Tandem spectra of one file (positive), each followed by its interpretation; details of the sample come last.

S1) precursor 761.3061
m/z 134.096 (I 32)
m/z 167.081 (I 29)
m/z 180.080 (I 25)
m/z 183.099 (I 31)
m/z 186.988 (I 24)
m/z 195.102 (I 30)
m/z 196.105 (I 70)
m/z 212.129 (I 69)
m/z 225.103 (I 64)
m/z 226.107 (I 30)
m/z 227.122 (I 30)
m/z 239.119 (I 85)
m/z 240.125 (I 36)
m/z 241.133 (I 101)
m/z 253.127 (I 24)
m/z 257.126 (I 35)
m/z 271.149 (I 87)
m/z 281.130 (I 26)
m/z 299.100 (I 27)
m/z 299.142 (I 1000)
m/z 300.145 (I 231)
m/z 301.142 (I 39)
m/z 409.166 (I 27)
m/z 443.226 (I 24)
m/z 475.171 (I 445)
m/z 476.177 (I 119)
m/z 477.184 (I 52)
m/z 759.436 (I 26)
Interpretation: Best ion formula, uncertain: C39H45N4O12+. It comes off at 4.2 min.
Possible structures for C39H44N4O12 [M+H]+ (probability): Bilirubin glucuronide, C=CC1=C(C)C(=Cc2[nH]c(Cc3[nH]c(C=C4NC(=O)C(C)=C4C=C)c(C)c3CCC(=O)O)c(CCC(=O)OC3OC(C(=O)O)C(O)C(O)C3O)c2C)NC1=O 0.30; mono(glucosyluronic acid)bilirubin, C=CC1=C(C)C(=Cc2[nH]c(Cc3[nH]c(C=C4NC(=O)C(C)=C4C=C)c(C)c3CCC(=O)OC3OC(C(=O)O)C(O)C(O)C3O)c(CCC(=O)O)c2C)NC1=O 0.12; C=CC1=C(C)C(=Cc2[nH]c(Cc3[nH]c(C=C4NC(=O)C(C)=C4C=C)c(C)c3CCC(=O)O)c(CCC(=O)OC3C(O)OC(C(=O)O)C(O)C3O)c2C)NC1=O 0.08; something else 0.50
Peak formulas, by exact mass: 212.129 = C11H18NO3+; 225.103 = C14H13N2O+; 239.119 = C15H15N2O+; 241.133 = C12H19NO4+•; 271.149 = C21H19+; 299.142 = C17H19N2O3+

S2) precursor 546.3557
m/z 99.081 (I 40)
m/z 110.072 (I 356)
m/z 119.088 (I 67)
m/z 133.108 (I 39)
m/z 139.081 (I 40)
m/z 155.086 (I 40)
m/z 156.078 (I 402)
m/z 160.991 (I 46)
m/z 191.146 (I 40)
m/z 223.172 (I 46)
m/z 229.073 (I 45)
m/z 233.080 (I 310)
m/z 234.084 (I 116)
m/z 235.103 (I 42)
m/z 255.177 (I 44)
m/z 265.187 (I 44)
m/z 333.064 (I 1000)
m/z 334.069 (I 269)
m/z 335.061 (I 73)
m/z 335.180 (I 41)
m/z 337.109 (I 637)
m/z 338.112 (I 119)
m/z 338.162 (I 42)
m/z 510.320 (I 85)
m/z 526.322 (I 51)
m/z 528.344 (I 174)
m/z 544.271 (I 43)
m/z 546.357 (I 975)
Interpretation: Best ion formula, uncertain: C30H48N3O6+. It comes off at 3.2 min.

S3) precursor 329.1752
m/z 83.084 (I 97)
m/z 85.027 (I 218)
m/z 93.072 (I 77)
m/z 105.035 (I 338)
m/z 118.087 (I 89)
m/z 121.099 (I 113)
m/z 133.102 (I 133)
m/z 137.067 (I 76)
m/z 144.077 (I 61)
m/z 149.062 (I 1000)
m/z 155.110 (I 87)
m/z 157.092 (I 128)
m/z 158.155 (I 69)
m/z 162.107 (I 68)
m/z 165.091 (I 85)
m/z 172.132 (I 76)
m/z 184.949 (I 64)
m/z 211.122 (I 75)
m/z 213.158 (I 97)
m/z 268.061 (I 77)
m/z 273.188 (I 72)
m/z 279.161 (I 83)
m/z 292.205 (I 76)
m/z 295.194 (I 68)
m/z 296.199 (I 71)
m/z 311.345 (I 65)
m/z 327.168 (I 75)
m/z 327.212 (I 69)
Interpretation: Best ion formula, uncertain: C20H25O4+. Much of the strong signal is not assigned to this ion. It comes off at 3.3 min.

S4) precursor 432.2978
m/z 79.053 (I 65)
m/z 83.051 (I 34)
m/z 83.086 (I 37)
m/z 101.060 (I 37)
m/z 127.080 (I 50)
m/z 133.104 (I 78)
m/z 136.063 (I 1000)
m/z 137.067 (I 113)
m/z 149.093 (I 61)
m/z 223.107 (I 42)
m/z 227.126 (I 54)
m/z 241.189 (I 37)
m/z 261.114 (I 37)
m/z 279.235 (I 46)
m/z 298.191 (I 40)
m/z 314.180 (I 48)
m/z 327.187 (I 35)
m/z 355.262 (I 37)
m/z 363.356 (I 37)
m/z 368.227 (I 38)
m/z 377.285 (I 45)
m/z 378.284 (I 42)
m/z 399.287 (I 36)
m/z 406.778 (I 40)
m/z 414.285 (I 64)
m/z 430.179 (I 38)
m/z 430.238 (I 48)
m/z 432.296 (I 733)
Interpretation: Best ion formula, uncertain: C23H38N5O3+. This scan alone may not settle the call. It comes off at 4.0 min.
Peak formulas, by exact mass: 136.063 = C5H6N5+; 149.093 = C5H13N2O3+; 432.296 = C23H38N5O3+ precursor

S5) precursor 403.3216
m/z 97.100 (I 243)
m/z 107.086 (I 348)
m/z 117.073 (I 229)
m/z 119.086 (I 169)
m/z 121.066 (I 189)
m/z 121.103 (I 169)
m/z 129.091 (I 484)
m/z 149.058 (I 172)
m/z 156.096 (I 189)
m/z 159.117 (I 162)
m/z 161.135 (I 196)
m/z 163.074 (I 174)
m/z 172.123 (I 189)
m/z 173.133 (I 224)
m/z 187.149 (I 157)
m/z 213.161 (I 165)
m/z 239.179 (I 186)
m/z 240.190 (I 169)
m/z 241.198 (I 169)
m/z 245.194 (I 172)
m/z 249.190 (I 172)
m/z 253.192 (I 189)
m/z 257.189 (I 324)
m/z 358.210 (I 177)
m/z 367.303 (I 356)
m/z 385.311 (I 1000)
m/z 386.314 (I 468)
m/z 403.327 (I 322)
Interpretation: The ion is C26H43O3+. It comes off at 3.8 min.

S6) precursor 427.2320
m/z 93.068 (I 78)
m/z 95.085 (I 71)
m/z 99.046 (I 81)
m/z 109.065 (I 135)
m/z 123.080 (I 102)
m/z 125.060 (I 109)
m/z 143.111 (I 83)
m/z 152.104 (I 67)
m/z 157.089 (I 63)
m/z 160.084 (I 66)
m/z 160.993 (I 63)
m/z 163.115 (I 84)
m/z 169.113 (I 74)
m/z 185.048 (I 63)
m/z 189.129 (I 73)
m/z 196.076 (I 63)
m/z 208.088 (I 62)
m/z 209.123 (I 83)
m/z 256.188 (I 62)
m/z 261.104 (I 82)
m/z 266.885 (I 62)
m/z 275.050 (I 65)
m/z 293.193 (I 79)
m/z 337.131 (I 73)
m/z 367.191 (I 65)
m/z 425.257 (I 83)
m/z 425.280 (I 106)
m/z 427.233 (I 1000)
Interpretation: The ion is C20H36NaO8+. Another ion of the same compound would help confirm this. It comes off at 3.5 min.

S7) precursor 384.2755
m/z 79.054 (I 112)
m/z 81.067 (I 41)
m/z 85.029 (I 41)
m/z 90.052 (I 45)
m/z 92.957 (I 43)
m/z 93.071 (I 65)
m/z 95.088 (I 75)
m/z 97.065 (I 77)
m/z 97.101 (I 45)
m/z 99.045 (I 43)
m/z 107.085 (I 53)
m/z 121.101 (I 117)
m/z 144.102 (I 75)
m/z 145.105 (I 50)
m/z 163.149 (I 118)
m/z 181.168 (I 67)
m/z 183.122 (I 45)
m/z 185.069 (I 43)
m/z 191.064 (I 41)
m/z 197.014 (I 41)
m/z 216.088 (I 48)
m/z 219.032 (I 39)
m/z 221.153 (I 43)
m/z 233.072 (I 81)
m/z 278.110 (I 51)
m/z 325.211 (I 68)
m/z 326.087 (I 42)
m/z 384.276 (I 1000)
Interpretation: Best ion formula, uncertain: C21H38NO5+. It comes off at 3.8 min.

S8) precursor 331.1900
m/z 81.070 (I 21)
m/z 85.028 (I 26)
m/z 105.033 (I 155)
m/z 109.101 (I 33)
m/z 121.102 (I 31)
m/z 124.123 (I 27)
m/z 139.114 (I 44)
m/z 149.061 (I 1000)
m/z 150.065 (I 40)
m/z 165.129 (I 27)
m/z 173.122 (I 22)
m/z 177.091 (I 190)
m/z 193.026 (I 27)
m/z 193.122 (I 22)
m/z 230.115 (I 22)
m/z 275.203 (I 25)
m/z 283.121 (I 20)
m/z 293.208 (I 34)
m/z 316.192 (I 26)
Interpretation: Likely formula C18H28O4 ([M+Na]+, ion C18H28NaO4+). It comes off at 3.8 min.
Peak formulas, by exact mass: 105.033 = C7H5O+; 149.061 = C9H9O2+; 177.091 = C11H13O2+

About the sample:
Source: Homo sapiens
MS platform: maXis
Preparation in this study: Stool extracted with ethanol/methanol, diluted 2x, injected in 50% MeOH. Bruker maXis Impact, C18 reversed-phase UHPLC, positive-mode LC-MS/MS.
Clinical group: vaginal birth
Material: stool
Extract: 90% EtOH
Treatment: antibiotic use within <1 month
Title: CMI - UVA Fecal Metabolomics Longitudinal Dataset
Keywords: CMI, GNPS, Fecal, Metabolomics
Repository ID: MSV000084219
